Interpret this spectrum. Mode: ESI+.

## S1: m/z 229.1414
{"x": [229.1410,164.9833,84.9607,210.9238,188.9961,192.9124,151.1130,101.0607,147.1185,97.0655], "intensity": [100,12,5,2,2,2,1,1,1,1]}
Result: Reads as inorganic or metal-containing ion. A better scan would help confirm this. Retention time: 2.4 min.

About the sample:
Organism: Mus musculus
MS platform: Q-Exactive
Preparation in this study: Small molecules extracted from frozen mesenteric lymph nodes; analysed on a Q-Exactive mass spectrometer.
Medium: high-fat diet
Genotype: LDLR knockout
Material: mesenteric lymph node
Dataset: Mouse Mesenteric Lymph Node Metabolites
